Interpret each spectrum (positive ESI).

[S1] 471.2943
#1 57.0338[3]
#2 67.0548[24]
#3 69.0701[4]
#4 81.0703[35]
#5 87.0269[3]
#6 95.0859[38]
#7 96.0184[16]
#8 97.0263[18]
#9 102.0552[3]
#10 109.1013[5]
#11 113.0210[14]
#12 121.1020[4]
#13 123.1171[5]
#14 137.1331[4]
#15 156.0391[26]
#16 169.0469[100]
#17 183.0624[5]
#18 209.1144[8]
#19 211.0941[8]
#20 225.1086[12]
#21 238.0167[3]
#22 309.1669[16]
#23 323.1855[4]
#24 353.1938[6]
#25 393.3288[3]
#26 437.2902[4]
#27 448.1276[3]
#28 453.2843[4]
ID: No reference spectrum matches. Formula: undetermined. Fragments with one fitting formula: 109.1013 C8H13+, 95.0859 C7H11+, 81.0703 C6H9+, 67.0548 C5H7+. Elutes at 252 s.

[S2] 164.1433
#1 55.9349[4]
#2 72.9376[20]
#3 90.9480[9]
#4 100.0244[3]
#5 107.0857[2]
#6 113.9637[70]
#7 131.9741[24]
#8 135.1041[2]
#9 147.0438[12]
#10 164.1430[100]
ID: Reads as inorganic or metal-containing ion. Elutes at 253 s.

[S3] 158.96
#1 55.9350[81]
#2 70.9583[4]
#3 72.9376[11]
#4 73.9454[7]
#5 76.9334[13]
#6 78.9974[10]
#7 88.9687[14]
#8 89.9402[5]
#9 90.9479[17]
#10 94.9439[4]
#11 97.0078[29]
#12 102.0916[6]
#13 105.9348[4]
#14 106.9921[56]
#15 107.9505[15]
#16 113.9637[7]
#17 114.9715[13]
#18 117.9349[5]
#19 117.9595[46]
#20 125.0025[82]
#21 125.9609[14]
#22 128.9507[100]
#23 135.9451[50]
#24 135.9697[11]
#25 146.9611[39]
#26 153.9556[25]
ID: Reads as inorganic or metal-containing ion. Elutes at 253 s.

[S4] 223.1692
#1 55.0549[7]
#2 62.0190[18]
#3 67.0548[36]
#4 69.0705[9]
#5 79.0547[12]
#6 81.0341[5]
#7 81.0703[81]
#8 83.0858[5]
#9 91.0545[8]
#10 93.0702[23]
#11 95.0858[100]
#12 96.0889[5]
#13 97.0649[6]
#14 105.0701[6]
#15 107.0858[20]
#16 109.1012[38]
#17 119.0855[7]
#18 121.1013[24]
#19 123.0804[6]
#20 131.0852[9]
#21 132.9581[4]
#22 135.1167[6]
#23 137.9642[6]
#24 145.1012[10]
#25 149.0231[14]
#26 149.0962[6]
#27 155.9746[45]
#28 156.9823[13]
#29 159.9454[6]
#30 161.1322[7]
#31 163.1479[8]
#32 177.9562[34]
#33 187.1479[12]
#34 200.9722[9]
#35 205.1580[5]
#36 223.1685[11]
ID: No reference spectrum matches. Formula: undetermined. Fragments with one fitting formula: 109.1012 C8H13+, 95.0858 C7H11+, 93.0702 C7H9+, 81.0703 C6H9+, 67.0548 C5H7+. Elutes at 253 s.

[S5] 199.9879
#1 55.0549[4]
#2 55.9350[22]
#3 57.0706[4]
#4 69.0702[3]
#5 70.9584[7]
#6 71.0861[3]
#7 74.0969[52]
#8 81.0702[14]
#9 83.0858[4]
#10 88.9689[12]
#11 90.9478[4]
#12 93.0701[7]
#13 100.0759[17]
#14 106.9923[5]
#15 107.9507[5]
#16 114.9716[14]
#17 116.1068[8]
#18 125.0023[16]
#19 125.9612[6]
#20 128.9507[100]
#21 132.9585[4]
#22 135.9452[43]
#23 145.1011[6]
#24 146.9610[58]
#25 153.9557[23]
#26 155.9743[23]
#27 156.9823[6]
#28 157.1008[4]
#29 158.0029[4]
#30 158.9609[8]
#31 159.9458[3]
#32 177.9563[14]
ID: Reads as iron adduct ion (FeC5H8N2O3+). Elutes at 255 s.

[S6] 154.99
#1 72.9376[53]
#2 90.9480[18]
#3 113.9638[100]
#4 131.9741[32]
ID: Reads as inorganic or metal-containing ion. Elutes at 255 s.

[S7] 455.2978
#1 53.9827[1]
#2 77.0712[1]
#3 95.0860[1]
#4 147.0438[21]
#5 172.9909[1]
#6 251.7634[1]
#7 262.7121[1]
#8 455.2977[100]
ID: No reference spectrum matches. Formula: undetermined. Fragments with one fitting formula: 95.0860 C7H11+, 77.0712 C2H9N2O+. Elutes at 255 s.

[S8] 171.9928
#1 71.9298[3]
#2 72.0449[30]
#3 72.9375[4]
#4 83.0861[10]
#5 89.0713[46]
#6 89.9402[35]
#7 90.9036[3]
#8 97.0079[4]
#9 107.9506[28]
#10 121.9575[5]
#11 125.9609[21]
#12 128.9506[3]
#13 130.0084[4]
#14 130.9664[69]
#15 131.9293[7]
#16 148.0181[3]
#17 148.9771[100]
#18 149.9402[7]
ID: Reads as inorganic or metal-containing ion. Elutes at 256 s.

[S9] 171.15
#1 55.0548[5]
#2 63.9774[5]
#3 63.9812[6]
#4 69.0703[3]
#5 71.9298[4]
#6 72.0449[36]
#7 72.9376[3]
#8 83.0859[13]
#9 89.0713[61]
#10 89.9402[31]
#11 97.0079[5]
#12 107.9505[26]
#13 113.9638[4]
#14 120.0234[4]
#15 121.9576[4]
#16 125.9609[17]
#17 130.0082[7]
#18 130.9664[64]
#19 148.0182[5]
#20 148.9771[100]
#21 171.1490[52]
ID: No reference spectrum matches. Formula: undetermined. Fragments with one fitting formula: 89.0713 C3H9N2O+, 83.0859 C6H11+, 72.0449 C3H6NO+. Elutes at 256 s.

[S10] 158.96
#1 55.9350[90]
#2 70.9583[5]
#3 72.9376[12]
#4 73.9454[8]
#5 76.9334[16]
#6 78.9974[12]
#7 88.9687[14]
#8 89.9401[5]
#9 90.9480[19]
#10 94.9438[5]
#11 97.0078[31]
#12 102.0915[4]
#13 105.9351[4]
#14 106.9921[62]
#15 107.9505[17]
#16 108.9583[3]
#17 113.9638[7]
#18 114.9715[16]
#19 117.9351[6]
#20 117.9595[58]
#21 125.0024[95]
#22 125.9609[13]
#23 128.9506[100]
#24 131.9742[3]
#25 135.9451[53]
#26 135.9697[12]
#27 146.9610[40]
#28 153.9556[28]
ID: Reads as inorganic or metal-containing ion. Elutes at 257 s.

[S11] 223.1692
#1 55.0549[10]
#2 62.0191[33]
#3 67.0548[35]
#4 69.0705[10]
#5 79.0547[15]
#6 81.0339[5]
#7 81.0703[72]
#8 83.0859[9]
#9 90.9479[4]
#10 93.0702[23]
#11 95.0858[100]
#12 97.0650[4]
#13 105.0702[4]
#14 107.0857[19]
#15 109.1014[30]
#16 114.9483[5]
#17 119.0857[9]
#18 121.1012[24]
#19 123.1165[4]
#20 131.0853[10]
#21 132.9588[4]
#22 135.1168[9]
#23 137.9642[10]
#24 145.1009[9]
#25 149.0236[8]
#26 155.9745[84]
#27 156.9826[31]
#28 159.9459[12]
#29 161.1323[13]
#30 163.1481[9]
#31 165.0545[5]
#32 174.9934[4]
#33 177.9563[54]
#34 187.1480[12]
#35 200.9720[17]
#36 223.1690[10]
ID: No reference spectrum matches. Formula: undetermined. Fragments with one fitting formula: 109.1014 C8H13+, 95.0858 C7H11+, 93.0702 C7H9+, 81.0703 C6H9+, 67.0548 C5H7+. Elutes at 257 s.

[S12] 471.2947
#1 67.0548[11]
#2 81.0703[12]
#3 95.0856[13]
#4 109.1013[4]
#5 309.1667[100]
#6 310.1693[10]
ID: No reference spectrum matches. Formula: undetermined. Fragments with one fitting formula: 95.0856 C7H11+, 81.0703 C6H9+, 67.0548 C5H7+. Elutes at 257 s.

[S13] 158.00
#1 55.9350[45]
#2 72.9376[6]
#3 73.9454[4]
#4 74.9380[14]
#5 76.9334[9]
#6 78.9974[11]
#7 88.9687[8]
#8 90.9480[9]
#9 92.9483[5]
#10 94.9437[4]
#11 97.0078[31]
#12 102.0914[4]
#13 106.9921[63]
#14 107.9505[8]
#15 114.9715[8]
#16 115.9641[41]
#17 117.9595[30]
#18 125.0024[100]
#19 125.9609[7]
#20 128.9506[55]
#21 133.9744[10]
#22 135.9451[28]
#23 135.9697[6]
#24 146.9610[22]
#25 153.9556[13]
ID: Reads as inorganic or metal-containing ion. Elutes at 258 s.

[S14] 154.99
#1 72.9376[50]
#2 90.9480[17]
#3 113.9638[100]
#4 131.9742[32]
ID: Reads as inorganic or metal-containing ion. Elutes at 259 s.

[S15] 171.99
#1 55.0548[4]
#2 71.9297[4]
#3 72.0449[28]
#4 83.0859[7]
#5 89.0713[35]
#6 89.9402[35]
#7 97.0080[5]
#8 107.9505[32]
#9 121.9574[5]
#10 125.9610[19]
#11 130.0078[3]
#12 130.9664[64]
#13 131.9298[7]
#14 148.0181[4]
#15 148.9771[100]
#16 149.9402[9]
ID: Reads as inorganic or metal-containing ion. Elutes at 259 s.

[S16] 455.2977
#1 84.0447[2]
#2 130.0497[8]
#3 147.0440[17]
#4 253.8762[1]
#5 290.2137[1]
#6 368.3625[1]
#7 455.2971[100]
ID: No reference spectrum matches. Formula: undetermined. Fragments with one fitting formula: 130.0497 C5H8NO3+, 84.0447 C4H6NO+. Elutes at 259 s.

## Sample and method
Source: Euphorbiaceae
MS platform: Q-Exactive Plus
Preparation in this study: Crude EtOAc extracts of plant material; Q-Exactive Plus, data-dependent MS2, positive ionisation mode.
Sample: extract: ethyl acetate; material: plant crude extract; setting: New Caledonia; method: Q-Exactive Plus, ddMS2, positive mode
Study: New Caledonian Euphorbiaceae part1
Accession: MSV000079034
